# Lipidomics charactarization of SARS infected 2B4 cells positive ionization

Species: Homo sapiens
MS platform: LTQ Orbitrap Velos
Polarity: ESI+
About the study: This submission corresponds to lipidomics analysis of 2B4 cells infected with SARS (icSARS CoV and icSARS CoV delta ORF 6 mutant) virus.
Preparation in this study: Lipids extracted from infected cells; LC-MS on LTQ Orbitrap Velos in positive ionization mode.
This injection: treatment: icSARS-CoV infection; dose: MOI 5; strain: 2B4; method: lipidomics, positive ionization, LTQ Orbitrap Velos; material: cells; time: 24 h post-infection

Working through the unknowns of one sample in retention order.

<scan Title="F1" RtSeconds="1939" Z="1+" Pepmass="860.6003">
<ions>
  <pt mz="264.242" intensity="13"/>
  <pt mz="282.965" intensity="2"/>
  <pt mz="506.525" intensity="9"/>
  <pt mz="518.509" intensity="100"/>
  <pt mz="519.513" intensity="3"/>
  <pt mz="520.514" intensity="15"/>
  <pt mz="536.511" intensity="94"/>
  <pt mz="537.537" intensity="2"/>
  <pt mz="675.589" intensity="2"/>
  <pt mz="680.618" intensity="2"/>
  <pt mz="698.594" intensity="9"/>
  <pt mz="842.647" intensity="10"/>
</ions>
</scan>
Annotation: Ion formula C46H86NO13+; adduct and structure open. This scan alone may not settle the call.

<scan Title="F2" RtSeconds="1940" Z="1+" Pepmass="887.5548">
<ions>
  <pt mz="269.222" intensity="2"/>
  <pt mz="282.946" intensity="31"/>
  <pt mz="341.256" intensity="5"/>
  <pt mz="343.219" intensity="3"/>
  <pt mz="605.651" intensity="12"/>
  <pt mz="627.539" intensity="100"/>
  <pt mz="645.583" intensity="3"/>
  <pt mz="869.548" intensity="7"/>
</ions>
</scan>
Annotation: Likely formula C45H85O13P ([M+Na]+, ion C45H85NaO13P+). Likely class: Glycerophospholipids. This scan alone may not settle the call. Estimated probability 0.86.
Peak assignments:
- 282.946 = C6H4O11P+
- 627.539 = C36H77NaO4P+
- 869.548 = C45H83NaO12P+ (loss of H2O)

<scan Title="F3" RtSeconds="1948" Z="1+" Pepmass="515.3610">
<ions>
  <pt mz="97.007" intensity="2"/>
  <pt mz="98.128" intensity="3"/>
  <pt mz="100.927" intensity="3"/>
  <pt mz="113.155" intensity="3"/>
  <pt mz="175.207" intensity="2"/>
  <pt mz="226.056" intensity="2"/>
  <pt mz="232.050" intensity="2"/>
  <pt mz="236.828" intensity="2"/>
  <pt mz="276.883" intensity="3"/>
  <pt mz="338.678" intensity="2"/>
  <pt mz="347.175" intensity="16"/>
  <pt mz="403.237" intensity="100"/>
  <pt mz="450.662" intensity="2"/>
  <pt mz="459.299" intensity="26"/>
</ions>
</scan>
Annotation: [M+H]+ of C32H51O3P; a weak lead is Irgafos 38, CCOP(Oc1c(C)cc(C(C)(C)C)cc1C(C)(C)C)Oc1c(C)cc(C(C)(C)C)cc1C(C)(C)C or something close to it. Likely class: Benzene and substituted derivatives. Estimated probability 0.52.
Peak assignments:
- 347.175 = C20H28O3P+
- 403.237 = C24H36O3P+
- 459.299 = C28H44O3P+ (loss of C4H8)
Possible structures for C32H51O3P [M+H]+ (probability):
- Irgafos 38, CCOP(Oc1c(C)cc(C(C)(C)C)cc1C(C)(C)C)Oc1c(C)cc(C(C)(C)C)cc1C(C)(C)C 21%
- CCCCOP(Oc1ccc(C(C)(C)C)cc1C(C)(C)C)Oc1ccc(C(C)(C)C)cc1C(C)(C)C (in silico) 7%
- tert-butyl bis(2,4-ditert-butylphenyl) phosphite, CC(C)(C)OP(Oc1ccc(C(C)(C)C)cc1C(C)(C)C)Oc1ccc(C(C)(C)C)cc1C(C)(C)C 7%
- not listed 65%

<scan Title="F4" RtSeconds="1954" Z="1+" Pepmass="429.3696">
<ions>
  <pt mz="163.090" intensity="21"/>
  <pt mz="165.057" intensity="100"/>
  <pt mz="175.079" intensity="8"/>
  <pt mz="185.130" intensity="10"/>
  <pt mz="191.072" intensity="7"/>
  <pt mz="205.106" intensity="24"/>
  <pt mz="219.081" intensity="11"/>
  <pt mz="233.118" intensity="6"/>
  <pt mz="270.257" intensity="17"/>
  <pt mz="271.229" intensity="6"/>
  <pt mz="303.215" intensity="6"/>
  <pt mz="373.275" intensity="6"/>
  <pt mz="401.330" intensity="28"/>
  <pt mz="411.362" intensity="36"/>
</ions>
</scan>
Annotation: Tentative composition C29H49O2+. This scan alone may not settle the call. Some main peaks are unassigned, so the spectrum may be mixed.

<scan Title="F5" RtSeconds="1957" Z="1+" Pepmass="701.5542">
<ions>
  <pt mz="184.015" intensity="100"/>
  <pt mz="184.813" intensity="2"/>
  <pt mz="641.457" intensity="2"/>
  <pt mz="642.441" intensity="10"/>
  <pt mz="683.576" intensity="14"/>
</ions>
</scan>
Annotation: Likely formula C39H77N2O6P ([M+H]+, ion C39H78N2O6P+). This scan alone may not settle the call. Estimated probability 0.81.
Peak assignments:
- 184.015 = C7H7NO3P+

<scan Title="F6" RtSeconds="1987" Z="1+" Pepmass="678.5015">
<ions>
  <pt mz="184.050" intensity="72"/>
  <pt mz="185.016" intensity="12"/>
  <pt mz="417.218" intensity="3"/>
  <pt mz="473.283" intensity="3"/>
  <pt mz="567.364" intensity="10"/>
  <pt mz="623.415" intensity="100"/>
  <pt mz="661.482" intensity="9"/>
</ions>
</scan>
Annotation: Ion formula C36H73NO8P+; adduct and structure open. Some main peaks are unassigned, so the spectrum may be mixed.

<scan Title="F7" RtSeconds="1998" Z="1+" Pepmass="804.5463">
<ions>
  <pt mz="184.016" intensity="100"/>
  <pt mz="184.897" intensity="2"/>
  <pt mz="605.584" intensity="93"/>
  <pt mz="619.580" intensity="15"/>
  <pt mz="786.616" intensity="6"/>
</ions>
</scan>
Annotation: Tentative composition C46H79NO8P+. This scan alone may not settle the call.

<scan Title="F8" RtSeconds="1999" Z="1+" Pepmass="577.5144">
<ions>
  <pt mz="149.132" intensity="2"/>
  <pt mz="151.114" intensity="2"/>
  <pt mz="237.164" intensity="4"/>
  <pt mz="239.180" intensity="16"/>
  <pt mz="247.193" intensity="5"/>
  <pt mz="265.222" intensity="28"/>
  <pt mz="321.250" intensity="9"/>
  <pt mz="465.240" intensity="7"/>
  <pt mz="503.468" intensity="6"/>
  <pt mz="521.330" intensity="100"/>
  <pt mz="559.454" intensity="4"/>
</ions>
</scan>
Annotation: Tentative composition C37H69O4+. This scan alone may not settle the call. Some main peaks are unassigned, so the spectrum may be mixed.

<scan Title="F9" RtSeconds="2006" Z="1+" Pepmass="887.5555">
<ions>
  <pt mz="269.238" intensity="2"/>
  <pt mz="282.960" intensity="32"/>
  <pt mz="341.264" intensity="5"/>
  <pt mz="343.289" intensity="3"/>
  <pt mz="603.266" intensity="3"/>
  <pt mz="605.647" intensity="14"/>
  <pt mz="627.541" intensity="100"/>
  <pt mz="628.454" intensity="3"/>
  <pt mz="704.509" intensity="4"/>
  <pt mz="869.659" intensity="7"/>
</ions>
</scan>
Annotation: Likely formula C45H85O13P ([M+Na]+, ion C45H85NaO13P+). Likely class: Glycerophospholipids. This scan alone may not settle the call. Estimated probability 0.90.
Peak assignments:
- 341.264 = C18H38NaO4+

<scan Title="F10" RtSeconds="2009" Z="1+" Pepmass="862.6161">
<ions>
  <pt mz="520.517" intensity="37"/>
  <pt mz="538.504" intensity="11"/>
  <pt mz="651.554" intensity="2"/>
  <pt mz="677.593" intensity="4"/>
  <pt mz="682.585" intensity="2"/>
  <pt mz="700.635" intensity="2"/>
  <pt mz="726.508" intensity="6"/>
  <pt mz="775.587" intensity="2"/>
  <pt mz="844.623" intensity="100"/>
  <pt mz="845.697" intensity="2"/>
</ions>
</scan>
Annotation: Tentative composition C46H88NO13+. This scan alone may not settle the call.

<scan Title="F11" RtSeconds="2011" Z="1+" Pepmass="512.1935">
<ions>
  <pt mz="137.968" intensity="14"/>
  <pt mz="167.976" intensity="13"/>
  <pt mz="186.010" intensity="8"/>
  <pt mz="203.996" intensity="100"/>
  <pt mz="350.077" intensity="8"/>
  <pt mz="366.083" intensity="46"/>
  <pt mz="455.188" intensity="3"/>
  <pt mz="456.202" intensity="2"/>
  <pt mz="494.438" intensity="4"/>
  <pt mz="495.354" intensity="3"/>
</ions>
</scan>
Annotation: Ion formula C20H34NO14+; adduct and structure open. This scan alone may not settle the call. Some main peaks are unassigned, so the spectrum may be mixed.

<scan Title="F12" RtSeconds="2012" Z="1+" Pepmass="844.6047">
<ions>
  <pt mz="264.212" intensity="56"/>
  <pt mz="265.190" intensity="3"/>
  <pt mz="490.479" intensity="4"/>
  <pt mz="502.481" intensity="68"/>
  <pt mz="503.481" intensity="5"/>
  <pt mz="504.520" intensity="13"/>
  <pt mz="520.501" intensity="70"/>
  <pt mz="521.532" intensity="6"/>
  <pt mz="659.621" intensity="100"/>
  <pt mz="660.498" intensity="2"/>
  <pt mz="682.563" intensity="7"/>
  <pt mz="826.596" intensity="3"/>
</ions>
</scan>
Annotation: Ion formula C46H86NO12+; adduct and structure open. This scan alone may not settle the call.

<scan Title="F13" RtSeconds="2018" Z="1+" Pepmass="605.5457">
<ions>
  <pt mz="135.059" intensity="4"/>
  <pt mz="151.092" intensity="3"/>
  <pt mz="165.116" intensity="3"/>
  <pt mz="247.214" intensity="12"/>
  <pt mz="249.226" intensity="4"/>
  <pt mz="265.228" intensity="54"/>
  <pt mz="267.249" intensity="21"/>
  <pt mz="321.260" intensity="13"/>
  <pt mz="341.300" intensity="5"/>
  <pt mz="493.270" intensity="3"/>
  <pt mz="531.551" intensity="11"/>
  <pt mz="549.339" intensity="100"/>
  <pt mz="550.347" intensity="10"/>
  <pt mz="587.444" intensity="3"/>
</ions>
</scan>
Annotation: Ion formula C39H73O4+; adduct and structure open. This scan alone may not settle the call. Some main peaks are unassigned, so the spectrum may be mixed.

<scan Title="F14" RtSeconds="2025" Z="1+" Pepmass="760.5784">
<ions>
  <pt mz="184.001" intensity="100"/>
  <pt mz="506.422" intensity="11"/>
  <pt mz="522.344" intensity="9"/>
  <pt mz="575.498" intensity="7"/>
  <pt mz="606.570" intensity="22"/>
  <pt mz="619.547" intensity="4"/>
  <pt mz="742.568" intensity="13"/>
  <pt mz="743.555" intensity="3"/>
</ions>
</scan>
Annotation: Likely formula C42H82NO8P ([M+H]+, ion C42H83NO8P+).

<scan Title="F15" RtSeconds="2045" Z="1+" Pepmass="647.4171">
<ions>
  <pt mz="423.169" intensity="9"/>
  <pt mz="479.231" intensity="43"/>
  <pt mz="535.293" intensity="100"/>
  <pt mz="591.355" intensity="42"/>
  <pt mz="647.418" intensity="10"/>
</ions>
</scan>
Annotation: Precursor loses C4H8 to 591.355. Candidate ion formulas, none certain: C41H60O4P+, score 0.46; C31H59N4O10+, score 0.11.

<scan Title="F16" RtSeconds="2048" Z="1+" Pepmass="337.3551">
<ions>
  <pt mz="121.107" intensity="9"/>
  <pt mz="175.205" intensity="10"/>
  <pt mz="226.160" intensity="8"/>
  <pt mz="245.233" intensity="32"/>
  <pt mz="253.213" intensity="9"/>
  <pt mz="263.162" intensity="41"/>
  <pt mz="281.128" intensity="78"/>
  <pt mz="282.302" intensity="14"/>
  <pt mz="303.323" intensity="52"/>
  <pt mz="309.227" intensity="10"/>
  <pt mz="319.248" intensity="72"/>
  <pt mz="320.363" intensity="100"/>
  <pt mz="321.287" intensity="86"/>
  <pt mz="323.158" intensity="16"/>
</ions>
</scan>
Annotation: Tentative composition C22H45N2+. Some main peaks are unassigned, so the spectrum may be mixed.

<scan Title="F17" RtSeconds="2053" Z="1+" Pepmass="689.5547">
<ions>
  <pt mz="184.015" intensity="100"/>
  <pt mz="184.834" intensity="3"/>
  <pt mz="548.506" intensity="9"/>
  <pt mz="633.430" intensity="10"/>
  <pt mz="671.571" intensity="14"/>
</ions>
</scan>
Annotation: Tentative composition C38H78N2O6P+. This scan alone may not settle the call. Estimated probability 0.89.
Peak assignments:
- 184.015 = C7H7NO3P+

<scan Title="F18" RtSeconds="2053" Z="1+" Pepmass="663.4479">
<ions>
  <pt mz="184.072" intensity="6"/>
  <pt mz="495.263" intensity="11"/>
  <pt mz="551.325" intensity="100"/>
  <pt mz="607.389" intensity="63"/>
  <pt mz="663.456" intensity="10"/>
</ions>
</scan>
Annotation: [M+H]+ of C42H63O4P; probably Tris(2,4-di-tert-butylphenyl)phosphate, CC(C)(C)c1ccc(OP(=O)(Oc2ccc(C(C)(C)C)cc2C(C)(C)C)Oc2ccc(C(C)(C)C)cc2C(C)(C)C)c(C(C)(C)C)c1 or a near isomer. Likely class: Organic phosphoric acids and derivatives. Estimated probability 0.77.
Peak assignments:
- 495.263 = C30H40O4P+
- 551.325 = C34H48O4P+
- 663.456 = C42H64O4P+ (precursor)
Possible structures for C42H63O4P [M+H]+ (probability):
- Tris(2,4-di-tert-butylphenyl)phosphate, CC(C)(C)c1ccc(OP(=O)(Oc2ccc(C(C)(C)C)cc2C(C)(C)C)Oc2ccc(C(C)(C)C)cc2C(C)(C)C)c(C(C)(C)C)c1 38%
- not listed 62%

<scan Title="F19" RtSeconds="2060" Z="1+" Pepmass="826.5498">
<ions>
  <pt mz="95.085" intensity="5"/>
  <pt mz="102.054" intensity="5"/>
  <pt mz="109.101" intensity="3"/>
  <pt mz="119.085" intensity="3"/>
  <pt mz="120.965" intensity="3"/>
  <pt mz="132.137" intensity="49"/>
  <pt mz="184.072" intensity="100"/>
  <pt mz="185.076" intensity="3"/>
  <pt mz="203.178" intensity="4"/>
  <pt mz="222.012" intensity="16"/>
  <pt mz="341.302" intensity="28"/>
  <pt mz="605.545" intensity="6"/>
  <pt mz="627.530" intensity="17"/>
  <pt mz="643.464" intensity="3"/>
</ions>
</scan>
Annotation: By mass alone: 132.137 C7H18NO+, 102.054 C4H8NO2+.

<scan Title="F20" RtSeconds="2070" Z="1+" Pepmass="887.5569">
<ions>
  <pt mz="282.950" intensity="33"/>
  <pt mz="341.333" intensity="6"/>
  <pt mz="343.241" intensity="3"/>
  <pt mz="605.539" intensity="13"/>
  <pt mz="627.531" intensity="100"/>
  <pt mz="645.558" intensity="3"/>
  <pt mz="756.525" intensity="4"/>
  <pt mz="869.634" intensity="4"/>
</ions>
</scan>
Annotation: Likely formula C47H83O13P ([M+H]+, ion C47H84O13P+). Estimated probability 0.82.
Peak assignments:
- 627.531 = C41H71O4+

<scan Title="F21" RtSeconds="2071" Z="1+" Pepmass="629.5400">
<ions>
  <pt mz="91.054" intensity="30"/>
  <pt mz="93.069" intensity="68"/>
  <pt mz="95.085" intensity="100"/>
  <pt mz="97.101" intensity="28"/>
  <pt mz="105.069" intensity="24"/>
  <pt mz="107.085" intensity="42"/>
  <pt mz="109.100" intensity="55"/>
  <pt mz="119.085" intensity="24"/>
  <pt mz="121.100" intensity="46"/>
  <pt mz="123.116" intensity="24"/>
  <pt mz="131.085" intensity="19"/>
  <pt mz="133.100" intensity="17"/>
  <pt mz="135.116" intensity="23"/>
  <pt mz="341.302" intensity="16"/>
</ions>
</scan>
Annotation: By mass alone: 135.116 C10H15+, 133.100 C10H13+, 131.085 C10H11+, 123.116 C9H15+, 121.100 C9H13+, 119.085 C9H11+, 109.100 C8H13+, 107.085 C8H11+, 105.069 C8H9+, 97.101 C7H13+, 95.085 C7H11+, 93.069 C7H9+, 91.054 C7H7+. Often a marker: 91.054 (benzyl or tropylium); isomers are possible.

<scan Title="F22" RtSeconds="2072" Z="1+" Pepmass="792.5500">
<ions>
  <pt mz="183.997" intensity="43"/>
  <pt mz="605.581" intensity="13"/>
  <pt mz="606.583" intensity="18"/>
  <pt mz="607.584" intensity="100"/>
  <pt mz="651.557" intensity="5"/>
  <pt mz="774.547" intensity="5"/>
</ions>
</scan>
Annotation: Tentative composition C45H79NO8P+. This scan alone may not settle the call.

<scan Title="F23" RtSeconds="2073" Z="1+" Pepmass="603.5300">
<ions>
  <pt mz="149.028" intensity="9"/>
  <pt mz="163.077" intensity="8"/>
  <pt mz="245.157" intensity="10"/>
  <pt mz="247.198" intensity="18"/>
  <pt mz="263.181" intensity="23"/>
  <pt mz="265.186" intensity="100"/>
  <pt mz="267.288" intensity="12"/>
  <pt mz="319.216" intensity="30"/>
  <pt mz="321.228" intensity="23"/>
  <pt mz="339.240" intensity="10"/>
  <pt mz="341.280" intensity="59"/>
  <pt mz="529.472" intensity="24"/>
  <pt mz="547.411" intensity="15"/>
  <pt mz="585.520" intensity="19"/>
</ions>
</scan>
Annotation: Ion formula C39H71O4+; adduct and structure open. This scan alone may not settle the call.

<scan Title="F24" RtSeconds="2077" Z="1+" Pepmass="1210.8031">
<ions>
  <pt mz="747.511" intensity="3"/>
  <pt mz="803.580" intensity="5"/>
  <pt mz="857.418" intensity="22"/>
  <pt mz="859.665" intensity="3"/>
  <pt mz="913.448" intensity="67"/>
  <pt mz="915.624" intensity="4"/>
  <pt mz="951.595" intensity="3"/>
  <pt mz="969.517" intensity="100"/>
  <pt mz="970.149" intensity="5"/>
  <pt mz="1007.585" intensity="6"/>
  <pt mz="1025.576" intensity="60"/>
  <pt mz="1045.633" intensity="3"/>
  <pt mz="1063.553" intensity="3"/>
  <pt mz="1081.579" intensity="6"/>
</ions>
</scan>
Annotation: Tentative composition C61H109N11NaO12+. This scan alone may not settle the call. Some main peaks are unassigned, so the spectrum may be mixed.

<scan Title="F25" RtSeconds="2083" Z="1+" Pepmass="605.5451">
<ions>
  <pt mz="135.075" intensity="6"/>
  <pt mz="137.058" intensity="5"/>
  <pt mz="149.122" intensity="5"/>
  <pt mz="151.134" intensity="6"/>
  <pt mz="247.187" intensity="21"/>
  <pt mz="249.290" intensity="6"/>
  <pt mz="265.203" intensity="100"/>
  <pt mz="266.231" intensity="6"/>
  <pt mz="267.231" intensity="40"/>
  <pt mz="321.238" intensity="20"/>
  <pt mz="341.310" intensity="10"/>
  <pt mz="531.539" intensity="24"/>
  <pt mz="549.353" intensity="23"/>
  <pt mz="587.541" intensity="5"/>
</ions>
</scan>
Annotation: Ion formula C39H73O4+; adduct and structure open. This scan alone may not settle the call.

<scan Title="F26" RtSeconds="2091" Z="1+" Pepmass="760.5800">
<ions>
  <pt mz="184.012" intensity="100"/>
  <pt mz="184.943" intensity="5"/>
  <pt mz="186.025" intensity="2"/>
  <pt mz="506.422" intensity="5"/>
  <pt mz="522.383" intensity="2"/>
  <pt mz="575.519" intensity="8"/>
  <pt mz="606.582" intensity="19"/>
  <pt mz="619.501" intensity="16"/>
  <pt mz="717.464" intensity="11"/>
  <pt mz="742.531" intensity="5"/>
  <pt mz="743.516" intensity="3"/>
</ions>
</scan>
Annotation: Likely the lipid PC 34:1 (C42H83NO8P, [M]+). This scan alone may not settle the call. Estimated probability 0.73.
Peak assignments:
- 619.501 = C35H72O6P+

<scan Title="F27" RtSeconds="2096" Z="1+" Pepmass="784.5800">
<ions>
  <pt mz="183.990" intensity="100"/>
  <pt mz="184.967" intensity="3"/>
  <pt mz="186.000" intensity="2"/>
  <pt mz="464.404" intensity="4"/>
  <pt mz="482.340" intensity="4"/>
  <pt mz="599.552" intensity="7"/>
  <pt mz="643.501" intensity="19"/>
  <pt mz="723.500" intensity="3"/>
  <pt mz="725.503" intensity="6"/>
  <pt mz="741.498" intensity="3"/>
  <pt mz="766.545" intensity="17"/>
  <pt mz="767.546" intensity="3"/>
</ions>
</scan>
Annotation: Tentative composition C44H83NO8P+. This scan alone may not settle the call. Estimated probability 0.75.
Peak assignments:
- 183.990 = C7H5O4P+•
- 643.501 = C37H72O6P+
- 725.503 = C41H74O8P+ (loss of C3H9N)
- 766.545 = C44H79O8P+•

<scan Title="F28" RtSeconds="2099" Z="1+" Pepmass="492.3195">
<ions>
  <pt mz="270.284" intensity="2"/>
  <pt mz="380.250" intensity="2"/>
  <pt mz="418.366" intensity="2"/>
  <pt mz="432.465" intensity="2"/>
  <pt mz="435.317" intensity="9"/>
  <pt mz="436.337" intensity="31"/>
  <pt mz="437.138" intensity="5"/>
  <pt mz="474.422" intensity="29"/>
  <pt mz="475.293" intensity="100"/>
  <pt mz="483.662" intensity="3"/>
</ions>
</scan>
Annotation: Tentative composition C28H47NO4P+. This ion alone may not settle the call. Estimated probability 0.84.
Peak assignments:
- 475.293 = C28H44O4P+ (loss of NH3)

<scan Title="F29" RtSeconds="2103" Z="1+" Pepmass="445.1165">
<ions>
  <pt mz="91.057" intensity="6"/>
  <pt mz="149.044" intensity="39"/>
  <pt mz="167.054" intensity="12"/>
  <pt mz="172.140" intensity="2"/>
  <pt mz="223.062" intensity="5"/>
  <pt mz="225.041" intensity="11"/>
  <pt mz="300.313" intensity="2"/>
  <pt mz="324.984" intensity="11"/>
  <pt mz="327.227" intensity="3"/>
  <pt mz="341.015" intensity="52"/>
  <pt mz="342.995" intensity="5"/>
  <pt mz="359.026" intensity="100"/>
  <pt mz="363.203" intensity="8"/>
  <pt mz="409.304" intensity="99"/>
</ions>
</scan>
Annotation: Reads as siloxane background ion. Estimated probability 0.95.
